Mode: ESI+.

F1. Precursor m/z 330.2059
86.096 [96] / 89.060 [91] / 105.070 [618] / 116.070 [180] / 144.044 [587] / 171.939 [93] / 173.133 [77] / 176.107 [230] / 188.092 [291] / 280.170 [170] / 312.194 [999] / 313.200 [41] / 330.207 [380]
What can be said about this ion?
Ion formula C20H28NO3+; adduct and structure open. Class: Prenol lipids. Estimated probability 0.98. Elutes at 2.7 min.
Possible structures for C20H27NO3 [M+H]+ (probability): 15% Hetisine, C=C1CC23CC4C5C6(C)CC(O)CC57C(C2C(O)C1C(O)C37)N4C6 | 7% Tanwusine, C=C1C2CC3C4N5CC6(C)CC(O)CC47C6C5CC3(C1O)C7C2O | 4% C=C1CC23C(O)C4C5C6(C)CC(O)CC57C(C2CC1C(O)C37)N4C6 | 74% something else
Peak assignments: 330.207 = C20H28NO3+ precursor | 280.170 = C19H22NO+ loss of CH6O2 | 176.107 = C11H14NO+ | 173.133 = C13H17+ | 144.044 = C9H6NO+ | 116.070 = C5H10NO2+ | 105.070 = C8H9+ | 86.096 = C5H12N+

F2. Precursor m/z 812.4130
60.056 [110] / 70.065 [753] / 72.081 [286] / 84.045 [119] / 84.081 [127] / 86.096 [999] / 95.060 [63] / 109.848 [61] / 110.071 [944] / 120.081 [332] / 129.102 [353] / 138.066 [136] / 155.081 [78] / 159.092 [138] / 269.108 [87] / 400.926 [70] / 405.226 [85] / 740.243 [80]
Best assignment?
By mass alone: 159.092 C10H11N2+, 120.081 C8H10N+, 95.060 C5H7N2+, 86.096 C5H12N+, 84.081 C5H10N+, 84.045 C4H6NO+, 72.081 C4H10N+, 70.065 C4H8N+. Elutes at 2.7 min.

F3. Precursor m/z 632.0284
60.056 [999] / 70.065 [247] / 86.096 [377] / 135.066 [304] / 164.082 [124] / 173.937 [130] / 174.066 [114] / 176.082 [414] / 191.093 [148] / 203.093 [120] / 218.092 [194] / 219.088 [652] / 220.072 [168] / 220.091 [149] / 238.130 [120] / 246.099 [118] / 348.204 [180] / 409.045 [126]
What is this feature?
By mass alone: 86.096 C5H12N+, 70.065 C4H8N+. Elutes at 2.7 min.

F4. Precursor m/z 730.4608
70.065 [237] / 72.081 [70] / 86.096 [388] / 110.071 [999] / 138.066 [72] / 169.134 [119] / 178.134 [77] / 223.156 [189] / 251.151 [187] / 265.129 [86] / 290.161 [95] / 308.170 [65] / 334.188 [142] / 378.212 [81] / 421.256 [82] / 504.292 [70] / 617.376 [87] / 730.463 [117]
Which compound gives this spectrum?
By mass alone: 169.134 C9H17N2O+, 138.066 C6H8N3O+, 86.096 C5H12N+, 72.081 C4H10N+, 70.065 C4H8N+. Elutes at 2.7 min.

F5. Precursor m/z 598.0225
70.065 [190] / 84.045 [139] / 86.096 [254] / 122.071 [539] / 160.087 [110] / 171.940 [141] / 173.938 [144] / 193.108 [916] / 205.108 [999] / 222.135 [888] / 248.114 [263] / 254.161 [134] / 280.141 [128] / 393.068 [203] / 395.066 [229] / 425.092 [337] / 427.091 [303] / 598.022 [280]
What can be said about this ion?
By mass alone: 86.096 C5H12N+, 84.045 C4H6NO+, 70.065 C4H8N+. Elutes at 2.8 min.

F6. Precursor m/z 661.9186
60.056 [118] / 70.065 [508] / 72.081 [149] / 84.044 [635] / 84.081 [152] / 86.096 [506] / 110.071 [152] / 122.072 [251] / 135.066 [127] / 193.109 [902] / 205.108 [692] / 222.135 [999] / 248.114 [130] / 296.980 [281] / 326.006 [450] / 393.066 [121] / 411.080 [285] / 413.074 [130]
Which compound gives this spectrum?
By mass alone: 110.071 C5H8N3+, 86.096 C5H12N+, 84.081 C5H10N+, 84.044 C4H6NO+, 72.081 C4H10N+, 70.065 C4H8N+. Elutes at 2.9 min.

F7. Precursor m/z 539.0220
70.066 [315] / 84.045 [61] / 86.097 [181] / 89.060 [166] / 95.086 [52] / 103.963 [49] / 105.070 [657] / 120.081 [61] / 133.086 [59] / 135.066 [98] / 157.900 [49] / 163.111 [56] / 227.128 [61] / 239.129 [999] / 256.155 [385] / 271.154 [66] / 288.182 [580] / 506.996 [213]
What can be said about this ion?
Precursor loses CH4O to 506.996. By mass alone: 120.081 C8H10N+, 105.070 C8H9+, 95.086 C7H11+, 89.060 C4H9O2+, 86.097 C5H12N+, 84.045 C4H6NO+, 70.066 C4H8N+. Elutes at 3.0 min.

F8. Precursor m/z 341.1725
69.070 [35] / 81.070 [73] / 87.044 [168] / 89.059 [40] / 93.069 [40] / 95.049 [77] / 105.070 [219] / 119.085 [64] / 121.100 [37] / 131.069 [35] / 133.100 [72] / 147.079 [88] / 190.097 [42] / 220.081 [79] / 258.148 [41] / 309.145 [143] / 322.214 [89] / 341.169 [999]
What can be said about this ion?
By mass alone: 133.100 C10H13+, 121.100 C9H13+, 119.085 C9H11+, 105.070 C8H9+, 93.069 C7H9+, 89.059 C4H9O2+, 87.044 C4H7O2+, 81.070 C6H9+, 69.070 C5H9+. Elutes at 3.0 min.

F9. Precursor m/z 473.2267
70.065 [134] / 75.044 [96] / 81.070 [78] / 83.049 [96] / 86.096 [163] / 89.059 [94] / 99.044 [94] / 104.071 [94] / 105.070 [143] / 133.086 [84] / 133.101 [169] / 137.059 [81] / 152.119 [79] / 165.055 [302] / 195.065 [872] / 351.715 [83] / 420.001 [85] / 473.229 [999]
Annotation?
By mass alone: 133.101 C10H13+, 133.086 C6H13O3+, 105.070 C8H9+, 104.071 C4H10NO2+, 99.044 C5H7O2+, 89.059 C4H9O2+, 86.096 C5H12N+, 81.070 C6H9+, 75.044 C3H7O2+, 70.065 C4H8N+. Candidate ion formulas, none certain: C25H33N2O7+ (92% of fragment height). Elutes at 3.2 min.

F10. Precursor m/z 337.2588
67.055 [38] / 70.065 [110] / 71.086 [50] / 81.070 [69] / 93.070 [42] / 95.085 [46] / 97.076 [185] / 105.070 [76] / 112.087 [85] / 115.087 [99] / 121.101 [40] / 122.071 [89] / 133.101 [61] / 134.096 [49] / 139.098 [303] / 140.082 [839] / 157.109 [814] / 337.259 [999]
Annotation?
Tentative composition C18H33N4O2+. Estimated probability 0.64. Elutes at 3.2 min.
Peak assignments: 337.259 = C18H33N4O2+ precursor | 157.109 = C6H13N4O+ | 140.082 = C6H10N3O+ | 139.098 = C6H11N4+ | 134.096 = C9H12N+ | 133.101 = C10H13+ | 122.071 = C6H8N3+ | 121.101 = C9H13+ | 115.087 = C5H11N2O+ | 112.087 = C5H10N3+ | 105.070 = C8H9+ | 97.076 = C5H9N2+ | 95.085 = C7H11+ | 93.070 = C7H9+ | 81.070 = C6H9+ | 71.086 = C5H11+ | 70.065 = C4H8N+ | 67.055 = C5H7+

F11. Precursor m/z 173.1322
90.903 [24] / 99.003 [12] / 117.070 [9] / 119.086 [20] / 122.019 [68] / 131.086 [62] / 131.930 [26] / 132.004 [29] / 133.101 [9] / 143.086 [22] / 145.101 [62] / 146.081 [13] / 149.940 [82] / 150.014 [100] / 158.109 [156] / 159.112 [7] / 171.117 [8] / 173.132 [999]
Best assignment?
Ion formula C13H17+; adduct and structure open. Elutes at 3.4 min.

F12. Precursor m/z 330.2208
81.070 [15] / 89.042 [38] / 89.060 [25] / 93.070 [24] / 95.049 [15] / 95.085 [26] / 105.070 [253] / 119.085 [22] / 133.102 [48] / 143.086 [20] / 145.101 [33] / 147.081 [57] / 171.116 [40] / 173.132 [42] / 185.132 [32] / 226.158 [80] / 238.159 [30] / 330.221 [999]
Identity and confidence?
Tentative composition C24H28N+. Estimated probability 0.60. Elutes at 3.5 min.
Peak assignments: 330.221 = C24H28N+ precursor | 238.159 = C17H20N+ loss of C7H8 | 226.158 = C16H20N+ | 185.132 = C14H17+ | 173.132 = C13H17+ | 171.116 = C13H15+ | 145.101 = C11H13+ | 143.086 = C11H11+ | 133.102 = C10H13+ | 119.085 = C9H11+ | 105.070 = C8H9+ | 95.085 = C7H11+ | 93.070 = C7H9+ | 81.070 = C6H9+

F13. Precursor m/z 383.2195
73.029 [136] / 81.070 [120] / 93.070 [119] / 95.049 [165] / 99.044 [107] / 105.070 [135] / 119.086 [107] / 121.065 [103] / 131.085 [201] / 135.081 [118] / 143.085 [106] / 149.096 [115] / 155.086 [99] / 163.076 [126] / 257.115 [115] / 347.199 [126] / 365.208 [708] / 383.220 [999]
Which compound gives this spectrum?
Tentative composition C24H31O4+. This scan alone may not settle the call. Estimated probability 0.68. Elutes at 3.7 min.
Peak assignments: 383.220 = C24H31O4+ precursor | 347.199 = C24H27O2+ loss of 2 H2O | 163.076 = C10H11O2+ | 155.086 = C12H11+ | 149.096 = C10H13O+ | 143.085 = C11H11+ | 135.081 = C9H11O+ | 131.085 = C10H11+ | 121.065 = C8H9O+ | 119.086 = C9H11+ | 105.070 = C8H9+ | 99.044 = C5H7O2+ | 95.049 = C6H7O+ | 93.070 = C7H9+ | 81.070 = C6H9+ | 73.029 = C3H5O2+

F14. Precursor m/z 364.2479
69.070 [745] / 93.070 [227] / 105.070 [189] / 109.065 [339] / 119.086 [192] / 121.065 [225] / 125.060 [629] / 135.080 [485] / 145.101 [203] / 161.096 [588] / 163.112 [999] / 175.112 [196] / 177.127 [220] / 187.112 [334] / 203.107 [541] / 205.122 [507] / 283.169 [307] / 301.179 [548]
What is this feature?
C21H34NO4+; most likely C21H30O4 as [M+NH4]+. No structure assigned. Estimated probability 0.85. Elutes at 3.8 min.
Peak assignments: 301.179 = C19H25O3+ loss of C2H9NO | 283.169 = C19H23O2+ loss of C2H11NO2 | 205.122 = C13H17O2+ | 203.107 = C13H15O2+ | 187.112 = C13H15O+ | 177.127 = C12H17O+ | 175.112 = C12H15O+ | 163.112 = C11H15O+ | 161.096 = C11H13O+ | 145.101 = C11H13+ | 135.080 = C9H11O+ | 125.060 = C7H9O2+ | 121.065 = C8H9O+ | 119.086 = C9H11+ | 109.065 = C7H9O+ | 105.070 = C8H9+ | 93.070 = C7H9+ | 69.070 = C5H9+

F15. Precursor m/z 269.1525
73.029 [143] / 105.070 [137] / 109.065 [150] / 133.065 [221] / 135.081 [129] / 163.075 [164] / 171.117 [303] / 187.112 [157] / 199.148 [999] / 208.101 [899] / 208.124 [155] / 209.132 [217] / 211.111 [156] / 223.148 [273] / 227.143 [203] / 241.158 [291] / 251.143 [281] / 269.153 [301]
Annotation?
Tentative composition C18H21O2+. Estimated probability 0.86. Elutes at 3.9 min.
Peak assignments: 269.153 = C18H21O2+ precursor | 251.143 = C18H19O+ loss of H2O | 241.158 = C17H21O+ loss of CO | 227.143 = C16H19O+ loss of C2H2O | 223.148 = C17H19+ loss of CH2O2 | 211.111 = C15H15O+ loss of C3H6O | 209.132 = C16H17+ loss of C2H4O2 | 208.124 = C16H16+• | 199.148 = C15H19+ loss of C3H2O2 | 187.112 = C13H15O+ loss of C5H6O | 171.117 = C13H15+ loss of C5H6O2 | 163.075 = C10H11O2+ | 135.081 = C9H11O+ | 133.065 = C9H9O+ | 109.065 = C7H9O+ | 105.070 = C8H9+ | 73.029 = C3H5O2+

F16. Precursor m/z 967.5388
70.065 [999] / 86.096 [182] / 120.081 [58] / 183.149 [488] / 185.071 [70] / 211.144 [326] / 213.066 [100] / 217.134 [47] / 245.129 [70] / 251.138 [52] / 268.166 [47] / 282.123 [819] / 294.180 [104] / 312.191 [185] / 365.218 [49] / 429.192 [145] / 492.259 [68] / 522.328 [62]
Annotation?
Tentative composition C51H71N10O9+. This ion alone may not settle the call. Estimated probability 0.83. Elutes at 3.9 min.
Peak assignments: 282.123 = C16H16N3O2+ | 268.166 = C13H22N3O3+ | 251.138 = C13H19N2O3+ | 245.129 = C14H17N2O2+ | 217.134 = C13H17N2O+ | 213.066 = C12H9N2O2+ | 211.144 = C11H19N2O2+ | 185.071 = C11H9N2O+ | 183.149 = C10H19N2O+ | 120.081 = C8H10N+ | 86.096 = C5H12N+ | 70.065 = C4H8N+

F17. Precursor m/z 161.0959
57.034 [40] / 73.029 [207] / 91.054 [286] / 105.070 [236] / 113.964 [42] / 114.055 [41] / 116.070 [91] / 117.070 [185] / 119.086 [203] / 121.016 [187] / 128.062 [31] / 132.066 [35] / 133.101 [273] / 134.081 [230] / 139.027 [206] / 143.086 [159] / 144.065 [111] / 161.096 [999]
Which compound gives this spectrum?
Ion formula C11H13O+; adduct and structure open. This scan alone may not settle the call. Estimated probability 0.98. Elutes at 4.1 min.
Peak assignments: 161.096 = C11H13O+ precursor | 143.086 = C11H11+ loss of H2O | 133.101 = C10H13+ loss of CO | 128.062 = C10H8+• | 119.086 = C9H11+ loss of C2H2O | 117.070 = C9H9+ loss of C2H4O | 105.070 = C8H9+ loss of C3H4O | 91.054 = C7H7+ loss of C4H6O | 57.034 = C3H5O+

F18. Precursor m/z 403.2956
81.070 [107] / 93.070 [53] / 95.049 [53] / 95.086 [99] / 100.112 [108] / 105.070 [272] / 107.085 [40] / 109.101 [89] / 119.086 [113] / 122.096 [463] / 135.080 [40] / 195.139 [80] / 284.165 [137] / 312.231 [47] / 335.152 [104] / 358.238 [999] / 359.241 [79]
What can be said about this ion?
Tentative composition C24H39N2O3+. Estimated probability 0.58. Elutes at 4.1 min.
Peak assignments: 358.238 = C22H32NO3+ loss of C2H7N | 312.231 = C21H30NO+ loss of C3H9NO2 | 195.139 = C12H19O2+ | 135.080 = C9H11O+ | 122.096 = C8H12N+ | 119.086 = C9H11+ | 109.101 = C8H13+ | 107.085 = C8H11+ | 105.070 = C8H9+ | 100.112 = C6H14N+ | 95.086 = C7H11+ | 95.049 = C6H7O+ | 93.070 = C7H9+ | 81.070 = C6H9+

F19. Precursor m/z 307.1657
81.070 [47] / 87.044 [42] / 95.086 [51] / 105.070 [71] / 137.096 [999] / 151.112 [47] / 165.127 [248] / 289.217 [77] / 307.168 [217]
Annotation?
By mass alone: 105.070 C8H9+, 95.086 C7H11+. Candidate ion formulas, none certain: C16H23N2O4+ (91% of fragment height); C14H28O5P+ (91% of fragment height). Elutes at 4.2 min.

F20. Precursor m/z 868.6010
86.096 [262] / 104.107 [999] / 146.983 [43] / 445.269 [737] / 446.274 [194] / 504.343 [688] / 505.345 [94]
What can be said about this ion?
By mass alone: 104.107 C5H14NO+, 86.096 C5H12N+. Elutes at 4.4 min.

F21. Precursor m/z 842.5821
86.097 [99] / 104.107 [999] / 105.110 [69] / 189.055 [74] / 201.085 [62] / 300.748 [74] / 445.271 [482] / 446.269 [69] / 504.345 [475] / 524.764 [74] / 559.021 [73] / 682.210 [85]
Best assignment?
By mass alone: 104.107 C5H14NO+, 86.097 C5H12N+. Elutes at 4.4 min.

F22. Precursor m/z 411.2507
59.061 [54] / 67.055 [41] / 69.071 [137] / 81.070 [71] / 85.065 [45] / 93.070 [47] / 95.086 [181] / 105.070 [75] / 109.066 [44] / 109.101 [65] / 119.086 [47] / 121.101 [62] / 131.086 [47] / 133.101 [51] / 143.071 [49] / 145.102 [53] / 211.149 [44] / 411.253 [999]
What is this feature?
Tentative composition C26H35O4+. Estimated probability 0.63. Elutes at 4.5 min.
Peak assignments: 411.253 = C26H35O4+ precursor | 211.149 = C16H19+ | 145.102 = C11H13+ | 143.071 = C7H11O3+ | 133.101 = C10H13+ | 131.086 = C10H11+ | 121.101 = C9H13+ | 119.086 = C9H11+ | 109.101 = C8H13+ | 109.066 = C7H9O+ | 105.070 = C8H9+ | 95.086 = C7H11+ | 93.070 = C7H9+ | 85.065 = C5H9O+ | 81.070 = C6H9+ | 69.071 = C5H9+ | 67.055 = C5H7+

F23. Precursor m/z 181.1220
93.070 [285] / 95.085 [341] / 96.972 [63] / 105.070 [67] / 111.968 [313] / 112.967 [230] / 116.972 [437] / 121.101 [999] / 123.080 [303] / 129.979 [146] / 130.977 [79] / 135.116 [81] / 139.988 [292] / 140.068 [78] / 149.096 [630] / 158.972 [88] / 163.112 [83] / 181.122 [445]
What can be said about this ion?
C11H17O2+; most likely C11H16O2 as [M+H]+. No structure assigned. Estimated probability 0.80. Elutes at 4.5 min.
Possible structures for C11H16O2 [M+H]+ (probability): 6% methyl 2-cyclohept-2-en-1-ylprop-2-enoate, C=C(C(=O)OC)C1C=CCCCC1 | 4% methyl 8-methylbicyclo[3.2.1]oct-2-ene-2-carboxylate, COC(=O)C1=CCC2CCC1C2C | 3% methyl (1R,4Z,8S)-bicyclo[6.1.0]non-4-ene-9-carboxylate, COC(=O)C1C2CCC=CCCC21 | 87% something else
Peak assignments: 181.122 = C11H17O2+ precursor | 163.112 = C11H15O+ loss of H2O | 149.096 = C10H13O+ loss of CH4O | 135.116 = C10H15+ loss of CH2O2 | 123.080 = C8H11O+ loss of C3H6O | 121.101 = C9H13+ loss of C2H4O2 | 105.070 = C8H9+ loss of C3H8O2 | 95.085 = C7H11+ loss of C4H6O2 | 93.070 = C7H9+ loss of C4H8O2

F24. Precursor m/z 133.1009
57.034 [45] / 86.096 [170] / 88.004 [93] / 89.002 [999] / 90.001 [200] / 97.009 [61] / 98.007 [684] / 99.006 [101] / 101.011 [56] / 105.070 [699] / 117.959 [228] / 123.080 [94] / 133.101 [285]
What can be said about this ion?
Precursor loses C2H4 to 105.070. By mass alone: 105.070 C8H9+. Elutes at 4.5 min.

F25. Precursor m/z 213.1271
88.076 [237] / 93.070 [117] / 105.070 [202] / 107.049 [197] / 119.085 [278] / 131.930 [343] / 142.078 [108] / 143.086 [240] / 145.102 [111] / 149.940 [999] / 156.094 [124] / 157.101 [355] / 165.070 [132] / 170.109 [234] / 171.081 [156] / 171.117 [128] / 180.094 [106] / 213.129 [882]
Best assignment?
Ion formula C15H17O+; adduct and structure open. Estimated probability 1.00. Elutes at 4.6 min.
Possible structures for C15H18O2 [M+H-H2O]+ (probability): 16% Dehydrocostus lactone, C=C1C(=O)OC2C1CCC(=C)C1CCC(=C)C12 | 10% Lindenenol, C=C1C2CC2C2(C)Cc3occ(C)c3C(O)C12 | 74% something else
Peak assignments: 213.129 = C15H17O+ precursor | 180.094 = C14H12+• | 171.117 = C13H15+ loss of C2H2O | 171.081 = C12H11O+ loss of C3H6 | 170.109 = C13H14+• | 165.070 = C13H9+ loss of C2H8O | 157.101 = C12H13+ loss of C3H4O | 156.094 = C12H12+• | 145.102 = C11H13+ loss of C4H4O | 143.086 = C11H11+ loss of C4H6O | 142.078 = C11H10+• | 119.085 = C9H11+ loss of C6H6O | 107.049 = C7H7O+ | 105.070 = C8H9+ | 93.070 = C7H9+

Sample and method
Source given for the study: environmental samples
Acquired on: Q Exactive
Preparation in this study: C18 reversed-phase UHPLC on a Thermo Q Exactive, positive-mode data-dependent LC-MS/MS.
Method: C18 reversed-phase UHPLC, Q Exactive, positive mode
Data set: EMP 500 Metabolomics
